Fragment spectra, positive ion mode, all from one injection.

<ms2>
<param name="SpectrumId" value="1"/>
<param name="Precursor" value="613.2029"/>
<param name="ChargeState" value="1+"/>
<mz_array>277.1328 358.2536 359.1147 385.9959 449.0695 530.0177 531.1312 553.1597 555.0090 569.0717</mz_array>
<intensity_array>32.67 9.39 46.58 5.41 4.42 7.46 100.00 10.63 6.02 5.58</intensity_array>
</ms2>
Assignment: Ranked ion formulas (unconfirmed): C31H37N2O7S2+, score 0.10. Observed at 2.8 min.

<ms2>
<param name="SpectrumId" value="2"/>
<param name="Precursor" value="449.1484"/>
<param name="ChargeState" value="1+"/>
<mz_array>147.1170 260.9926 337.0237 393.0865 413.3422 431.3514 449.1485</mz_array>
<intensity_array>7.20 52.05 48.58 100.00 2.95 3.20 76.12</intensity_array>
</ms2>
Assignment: Neutral losses: C4H8 to 393.0865. Small ions: 147.1170 C11H15+. Ranked ion formulas (unconfirmed): C20H25N4O6S+, score 0.60; C19H31O8P2+, score 0.30. The first would be C20H24N4O6S as [M+H]+. Observed at 5.1 min.

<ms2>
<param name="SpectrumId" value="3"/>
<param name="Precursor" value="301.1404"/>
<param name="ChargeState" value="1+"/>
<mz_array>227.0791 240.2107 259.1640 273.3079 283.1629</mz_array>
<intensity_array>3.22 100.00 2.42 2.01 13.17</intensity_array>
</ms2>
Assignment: Composition C16H22NaO4+; not identified further. This ion alone may not settle the call. Some main peaks are unassigned, so the spectrum may be mixed. Observed at 4.6 min.

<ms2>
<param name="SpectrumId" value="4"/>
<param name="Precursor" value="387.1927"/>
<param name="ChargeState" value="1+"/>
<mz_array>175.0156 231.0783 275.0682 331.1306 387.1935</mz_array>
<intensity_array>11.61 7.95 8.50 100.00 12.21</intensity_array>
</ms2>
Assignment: Neutral losses: C4H8 to 331.1306. Tentative composition C22H23N6O+. Possibly formed in the source. Confidence 0.75. Observed at 4.6 min.

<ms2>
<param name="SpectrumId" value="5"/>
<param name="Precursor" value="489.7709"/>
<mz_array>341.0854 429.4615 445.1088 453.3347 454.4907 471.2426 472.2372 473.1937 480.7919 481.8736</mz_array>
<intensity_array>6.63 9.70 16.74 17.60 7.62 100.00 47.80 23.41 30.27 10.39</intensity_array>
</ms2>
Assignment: Likely inorganic or metal-containing ion. A better scan would help confirm this. Confidence 0.78. Observed at 3.7 min.

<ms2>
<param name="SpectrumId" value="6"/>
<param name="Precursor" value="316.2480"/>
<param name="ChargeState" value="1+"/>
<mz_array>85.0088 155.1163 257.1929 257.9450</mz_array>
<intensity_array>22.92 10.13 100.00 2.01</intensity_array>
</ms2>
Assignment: Tentative composition C17H34NO4+. A better scan would help confirm this. Some main peaks are unassigned, so the spectrum may be mixed. Observed at 3.3 min.

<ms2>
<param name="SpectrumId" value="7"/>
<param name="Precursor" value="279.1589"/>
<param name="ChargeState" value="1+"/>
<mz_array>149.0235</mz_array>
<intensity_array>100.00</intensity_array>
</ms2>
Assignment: [M+H]+ of C16H22O4; a weak lead is Dibutyl phthalate, CCCCOC(=O)c1ccccc1C(=O)OCCCC or something close to it. Likely class: Benzene and substituted derivatives. Confidence 0.52. Observed at 3.8 min.
Chance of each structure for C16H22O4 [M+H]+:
- Dibutyl phthalate, CCCCOC(=O)c1ccccc1C(=O)OCCCC 52%
- Diisobutyl phthalate, CC(C)COC(=O)c1ccccc1C(=O)OCC(C)C 7%
- MEHP, CCCCC(CC)COC(=O)c1ccccc1C(=O)O 5%
- none of these 36%

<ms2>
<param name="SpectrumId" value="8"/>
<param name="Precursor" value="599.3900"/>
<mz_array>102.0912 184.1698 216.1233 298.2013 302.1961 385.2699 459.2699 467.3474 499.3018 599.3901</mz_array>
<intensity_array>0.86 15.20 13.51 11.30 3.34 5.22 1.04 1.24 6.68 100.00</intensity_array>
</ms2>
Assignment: Small ions: 102.0912 C5H12NO+. Ranked ion formulas (unconfirmed): C31H55N2O9+, score 0.33. Observed at 4.5 min.

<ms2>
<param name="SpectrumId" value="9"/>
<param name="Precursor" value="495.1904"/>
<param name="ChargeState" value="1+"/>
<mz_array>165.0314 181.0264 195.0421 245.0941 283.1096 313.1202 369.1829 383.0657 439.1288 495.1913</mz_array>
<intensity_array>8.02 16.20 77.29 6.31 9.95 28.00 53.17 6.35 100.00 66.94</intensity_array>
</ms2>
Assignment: Neutral losses: C4H8 to 439.1288. Ranked ion formulas (unconfirmed): C21H37O9P2+, score 0.79. The first would be C21H36O9P2 as [M+H]+. Observed at 4.5 min.

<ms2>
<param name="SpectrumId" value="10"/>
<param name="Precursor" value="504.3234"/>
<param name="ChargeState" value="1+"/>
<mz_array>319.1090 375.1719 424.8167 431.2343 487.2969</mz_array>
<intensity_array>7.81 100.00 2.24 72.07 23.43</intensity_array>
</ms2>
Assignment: Neutral losses: NH3 to 487.2969. Tentative composition C29H47NO4P+. Confidence 0.59. Observed at 5.0 min.
Chance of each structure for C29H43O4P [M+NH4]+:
- CC(C)(C)c1cc2c(c(C(C)(C)C)c1)OP(=O)(O)Oc1c(cc(C(C)(C)C)cc1C(C)(C)C)C2 47%
- none of these 53%

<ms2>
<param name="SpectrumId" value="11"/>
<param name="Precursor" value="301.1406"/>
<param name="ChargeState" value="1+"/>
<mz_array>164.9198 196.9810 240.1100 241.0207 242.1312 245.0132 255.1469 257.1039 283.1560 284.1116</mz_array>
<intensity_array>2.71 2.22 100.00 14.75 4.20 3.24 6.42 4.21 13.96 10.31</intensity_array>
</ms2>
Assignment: Composition C16H22NaO4+; not identified further. This ion alone may not settle the call. Observed at 2.9 min.

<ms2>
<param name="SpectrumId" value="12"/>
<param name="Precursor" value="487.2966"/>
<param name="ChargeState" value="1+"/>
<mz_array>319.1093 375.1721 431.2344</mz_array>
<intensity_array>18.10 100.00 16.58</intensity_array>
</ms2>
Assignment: Neutral losses: C4H8 to 431.2344. Tentatively CC(C)(C)c1cc2c(c(C(C)(C)C)c1)OP(=O)(O)Oc1c(cc(C(C)(C)C)cc1C(C)(C)C)C2 (C29H43O4P, [M+H]+). Confidence 0.53. Observed at 5.1 min.
Chance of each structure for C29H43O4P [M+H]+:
- CC(C)(C)c1cc2c(c(C(C)(C)C)c1)OP(=O)(O)Oc1c(cc(C(C)(C)C)cc1C(C)(C)C)C2 53%
- CC(C)(C)c1ccc2c(C(C)(C)C)c1Cc1c(C(C)(C)C)ccc(c1C(C)(C)C)OP(=O)(O)O2 4%
- COP1(=O)Oc2c(cc(C(C)(C)C)cc2C(C)(C)C)-c2cc(C(C)(C)C)cc(C(C)(C)C)c2O1 4%
- CC(C)(C)c1cc2c(c(C(C)(C)C)c1)Cc1c(cc(C(C)(C)C)cc1C(C)(C)C)OP(=O)(O)O2 4%
- none of these 35%

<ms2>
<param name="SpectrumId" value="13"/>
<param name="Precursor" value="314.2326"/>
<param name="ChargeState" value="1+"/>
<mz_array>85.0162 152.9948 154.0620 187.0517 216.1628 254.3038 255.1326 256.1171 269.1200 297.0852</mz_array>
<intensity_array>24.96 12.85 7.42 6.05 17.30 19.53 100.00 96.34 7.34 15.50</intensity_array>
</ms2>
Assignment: Tentative composition C17H32NO4+. A better scan would help confirm this. Some main peaks are unassigned, so the spectrum may be mixed. Observed at 3.2 min.

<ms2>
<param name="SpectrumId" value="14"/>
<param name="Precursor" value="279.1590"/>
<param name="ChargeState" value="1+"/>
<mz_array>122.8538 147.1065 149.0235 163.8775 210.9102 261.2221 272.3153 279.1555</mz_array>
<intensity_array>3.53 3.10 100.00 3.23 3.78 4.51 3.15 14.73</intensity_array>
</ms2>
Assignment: C16H23O4+; most likely C16H22O4 as [M+H]+. No structure assigned. Confidence 0.79. Observed at 2.9 min.
Chance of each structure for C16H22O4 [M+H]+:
- Dibutyl phthalate, CCCCOC(=O)c1ccccc1C(=O)OCCCC 29%
- Diisobutyl phthalate, CC(C)COC(=O)c1ccccc1C(=O)OCC(C)C 6%
- Octyl hydrogen phthalate, CCCCCCCCOC(=O)c1ccccc1C(=O)O 5%
- none of these 60%

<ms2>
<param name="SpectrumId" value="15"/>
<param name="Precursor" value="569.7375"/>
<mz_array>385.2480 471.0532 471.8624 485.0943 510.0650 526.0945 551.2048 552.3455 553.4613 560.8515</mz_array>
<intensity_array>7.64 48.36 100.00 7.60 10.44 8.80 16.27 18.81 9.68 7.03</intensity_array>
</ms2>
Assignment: Likely inorganic or metal-containing ion. A better scan would help confirm this. Confidence 0.73. Observed at 2.1 min.

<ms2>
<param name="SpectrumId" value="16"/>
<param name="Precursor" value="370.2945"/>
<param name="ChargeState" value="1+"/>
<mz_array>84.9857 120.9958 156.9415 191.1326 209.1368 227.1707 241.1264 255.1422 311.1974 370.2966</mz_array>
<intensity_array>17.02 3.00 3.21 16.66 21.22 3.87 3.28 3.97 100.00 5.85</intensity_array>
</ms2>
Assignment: Tentative composition C21H40NO4+. A better scan would help confirm this. Some main peaks are unassigned, so the spectrum may be mixed. Observed at 5.1 min.

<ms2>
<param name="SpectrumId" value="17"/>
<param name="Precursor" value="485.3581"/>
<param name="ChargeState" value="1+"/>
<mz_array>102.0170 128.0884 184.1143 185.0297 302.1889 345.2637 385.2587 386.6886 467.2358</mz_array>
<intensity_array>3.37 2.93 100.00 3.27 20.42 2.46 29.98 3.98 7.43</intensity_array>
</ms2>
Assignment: Composition C26H49N2O6+; not identified further. A better scan would help confirm this. Some main peaks are unassigned, so the spectrum may be mixed. Observed at 3.5 min.

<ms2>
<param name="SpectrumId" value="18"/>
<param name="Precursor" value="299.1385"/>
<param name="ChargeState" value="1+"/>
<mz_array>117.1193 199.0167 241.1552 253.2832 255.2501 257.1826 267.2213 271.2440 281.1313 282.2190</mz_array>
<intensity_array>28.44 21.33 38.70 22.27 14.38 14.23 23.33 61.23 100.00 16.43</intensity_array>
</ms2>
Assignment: Tentative composition C17H19N2O3+. Some main peaks are unassigned, so the spectrum may be mixed. Observed at 2.3 min.

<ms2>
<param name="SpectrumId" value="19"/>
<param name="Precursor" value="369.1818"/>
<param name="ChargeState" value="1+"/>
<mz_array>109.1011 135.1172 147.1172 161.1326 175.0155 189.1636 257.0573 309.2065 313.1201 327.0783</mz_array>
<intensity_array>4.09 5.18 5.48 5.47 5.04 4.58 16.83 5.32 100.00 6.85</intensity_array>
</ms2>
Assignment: Neutral losses: C4H8 to 313.1201. Tentative composition C21H25N2O4+. A better scan would help confirm this. Observed at 4.9 min.

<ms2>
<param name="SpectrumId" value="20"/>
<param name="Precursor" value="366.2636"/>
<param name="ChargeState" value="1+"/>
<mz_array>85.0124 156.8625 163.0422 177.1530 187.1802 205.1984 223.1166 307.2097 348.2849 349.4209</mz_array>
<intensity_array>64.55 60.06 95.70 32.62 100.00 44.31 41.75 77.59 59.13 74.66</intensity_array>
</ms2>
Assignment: Tentative composition C21H36NO4+. A better scan would help confirm this. Some main peaks are unassigned, so the spectrum may be mixed. Observed at 3.7 min.

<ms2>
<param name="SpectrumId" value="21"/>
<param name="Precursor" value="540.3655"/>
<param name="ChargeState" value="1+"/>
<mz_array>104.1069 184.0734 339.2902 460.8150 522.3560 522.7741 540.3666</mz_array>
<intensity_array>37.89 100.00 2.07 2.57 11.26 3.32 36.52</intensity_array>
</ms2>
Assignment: Neutral losses: H2O to 522.3560. C26H55NO8P+; most likely C26H54NO8P as [M+H]+. No structure assigned. Confidence 0.87. Observed at 4.8 min.

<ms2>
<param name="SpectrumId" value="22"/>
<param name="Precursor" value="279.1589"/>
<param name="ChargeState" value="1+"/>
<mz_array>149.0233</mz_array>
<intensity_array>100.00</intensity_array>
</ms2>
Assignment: [M+H]+ of C16H22O4; a weak lead is Dibutyl phthalate, CCCCOC(=O)c1ccccc1C(=O)OCCCC or something close to it. Confidence 0.52. Observed at 2.4 min.
Chance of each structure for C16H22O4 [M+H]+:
- Dibutyl phthalate, CCCCOC(=O)c1ccccc1C(=O)OCCCC 52%
- Diisobutyl phthalate, CC(C)COC(=O)c1ccccc1C(=O)OCC(C)C 7%
- MEHP, CCCCC(CC)COC(=O)c1ccccc1C(=O)O 5%
- none of these 36%

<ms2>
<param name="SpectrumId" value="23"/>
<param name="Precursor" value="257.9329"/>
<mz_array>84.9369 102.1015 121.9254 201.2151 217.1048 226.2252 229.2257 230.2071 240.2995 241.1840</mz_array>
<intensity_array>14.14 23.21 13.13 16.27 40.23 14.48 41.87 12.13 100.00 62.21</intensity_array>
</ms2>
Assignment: No annotation. Observed at 3.6 min.

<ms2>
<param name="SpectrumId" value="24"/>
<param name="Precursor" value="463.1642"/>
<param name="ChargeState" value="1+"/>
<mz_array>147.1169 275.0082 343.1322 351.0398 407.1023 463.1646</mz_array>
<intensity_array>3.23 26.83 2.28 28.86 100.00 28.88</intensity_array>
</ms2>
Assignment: Neutral losses: C4H8 to 407.1023. Ranked ion formulas (unconfirmed): C29H23N2O4+, score 0.68. The first would be C29H22N2O4 as [M+H]+. Observed at 4.5 min.

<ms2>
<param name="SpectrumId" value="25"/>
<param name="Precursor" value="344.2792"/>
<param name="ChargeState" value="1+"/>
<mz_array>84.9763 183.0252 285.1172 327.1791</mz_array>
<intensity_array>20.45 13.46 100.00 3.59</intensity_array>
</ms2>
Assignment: Tentative composition C19H38NO4+. A better scan would help confirm this. Some main peaks are unassigned, so the spectrum may be mixed. Observed at 4.3 min.

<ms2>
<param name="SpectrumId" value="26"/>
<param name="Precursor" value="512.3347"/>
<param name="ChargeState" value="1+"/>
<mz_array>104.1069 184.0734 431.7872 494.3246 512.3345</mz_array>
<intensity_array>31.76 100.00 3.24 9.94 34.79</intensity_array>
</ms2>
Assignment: Tentatively the lipid LPC 16:0;O (C24H50NO8P, [M+H]+). Confidence 0.99. Observed at 3.5 min.

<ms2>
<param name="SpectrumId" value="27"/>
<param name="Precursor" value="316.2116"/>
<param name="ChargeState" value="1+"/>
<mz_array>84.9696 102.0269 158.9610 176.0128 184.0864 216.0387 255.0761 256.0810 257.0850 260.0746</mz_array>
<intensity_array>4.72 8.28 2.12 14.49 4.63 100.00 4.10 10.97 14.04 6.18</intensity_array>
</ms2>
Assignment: Tentative composition C16H30NO5+. A better scan would help confirm this. Some main peaks are unassigned, so the spectrum may be mixed. Observed at 3.1 min.

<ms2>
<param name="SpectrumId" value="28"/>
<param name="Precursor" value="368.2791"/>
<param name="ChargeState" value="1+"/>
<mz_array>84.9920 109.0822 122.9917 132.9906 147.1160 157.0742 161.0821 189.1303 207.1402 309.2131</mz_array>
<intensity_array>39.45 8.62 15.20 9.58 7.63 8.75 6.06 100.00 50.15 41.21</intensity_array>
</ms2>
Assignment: Tentative composition C21H38NO4+. Some main peaks are unassigned, so the spectrum may be mixed. Observed at 4.3 min.

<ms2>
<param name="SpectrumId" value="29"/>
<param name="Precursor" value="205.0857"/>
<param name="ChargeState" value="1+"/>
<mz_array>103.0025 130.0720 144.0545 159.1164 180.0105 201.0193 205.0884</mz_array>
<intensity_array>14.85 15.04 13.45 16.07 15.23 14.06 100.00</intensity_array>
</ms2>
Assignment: Tentative composition C12H13O3+. A better scan would help confirm this. Observed at 3.9 min.

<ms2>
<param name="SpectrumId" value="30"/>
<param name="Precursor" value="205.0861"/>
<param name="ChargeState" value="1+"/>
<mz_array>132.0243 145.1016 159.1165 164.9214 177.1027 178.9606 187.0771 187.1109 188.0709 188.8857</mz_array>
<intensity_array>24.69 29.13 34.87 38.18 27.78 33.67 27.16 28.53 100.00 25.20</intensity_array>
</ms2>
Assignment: Neutral losses: H2O to 187.0771. Small ions: 145.1016 C11H13+. Observed at 3.1 min.

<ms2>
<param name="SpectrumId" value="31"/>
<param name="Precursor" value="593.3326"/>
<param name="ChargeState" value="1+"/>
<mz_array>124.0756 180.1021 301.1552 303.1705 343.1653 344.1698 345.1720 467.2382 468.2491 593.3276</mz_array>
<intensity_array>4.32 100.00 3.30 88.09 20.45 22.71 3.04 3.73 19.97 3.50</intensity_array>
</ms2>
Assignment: Tentatively Urobilinogen, CCC1=C(C)C(Cc2[nH]c(Cc3[nH]c(CC4NC(=O)C(C)=C4CC)c(C)c3CCC(=O)O)c(CCC(=O)O)c2C)NC1=O (C33H44N4O6, [M+H]+). Likely class: Tetrapyrroles and derivatives. Confidence 0.69. Observed at 2.4 min.
Chance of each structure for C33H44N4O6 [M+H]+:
- Urobilinogen, CCC1=C(C)C(Cc2[nH]c(Cc3[nH]c(CC4NC(=O)C(C)=C4CC)c(C)c3CCC(=O)O)c(CCC(=O)O)c2C)NC1=O 69%
- CCC1=C(C)C(Cc2[nH]c(Cc3[nH]c(CC4NC(=O)C(CC)=C4C)c(C)c3CCC(=O)O)c(CCC(=O)O)c2C)NC1=O 6%
- none of these 25%

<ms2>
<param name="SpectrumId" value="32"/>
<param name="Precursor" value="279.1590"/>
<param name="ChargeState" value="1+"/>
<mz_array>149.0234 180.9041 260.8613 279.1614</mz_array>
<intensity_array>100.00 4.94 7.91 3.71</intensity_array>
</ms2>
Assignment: C16H23O4+; most likely C16H22O4 as [M+H]+. No structure assigned. Confidence 0.87. Observed at 2.0 min.
Chance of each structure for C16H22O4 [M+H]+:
- Dibutyl phthalate, CCCCOC(=O)c1ccccc1C(=O)OCCCC 30%
- MEHP, CCCCC(CC)COC(=O)c1ccccc1C(=O)O 11%
- Diisobutyl phthalate, CC(C)COC(=O)c1ccccc1C(=O)OCC(C)C 10%
- Octyl hydrogen phthalate, CCCCCCCCOC(=O)c1ccccc1C(=O)O 6%
- none of these 43%

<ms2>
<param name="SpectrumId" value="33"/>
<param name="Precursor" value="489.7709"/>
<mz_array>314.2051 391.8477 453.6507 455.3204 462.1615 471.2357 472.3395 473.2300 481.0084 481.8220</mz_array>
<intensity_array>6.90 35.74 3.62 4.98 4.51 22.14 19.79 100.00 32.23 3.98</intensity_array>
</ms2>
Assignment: Likely inorganic or metal-containing ion. A better scan would help confirm this. Confidence 0.78. Observed at 2.3 min.

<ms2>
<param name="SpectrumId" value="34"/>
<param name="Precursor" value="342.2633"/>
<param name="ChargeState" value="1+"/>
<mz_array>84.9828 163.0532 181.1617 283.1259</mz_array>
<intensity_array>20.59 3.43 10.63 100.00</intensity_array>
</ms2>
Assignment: Tentative composition C19H36NO4+. A better scan would help confirm this. Some main peaks are unassigned, so the spectrum may be mixed. Observed at 3.9 min.

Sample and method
Sample origin: Homo sapiens
Instrument: LTQ Velos ETD
Material: blood plasma
Clinical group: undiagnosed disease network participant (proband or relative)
Method: LC-MS/MS lipidomics positive mode
Data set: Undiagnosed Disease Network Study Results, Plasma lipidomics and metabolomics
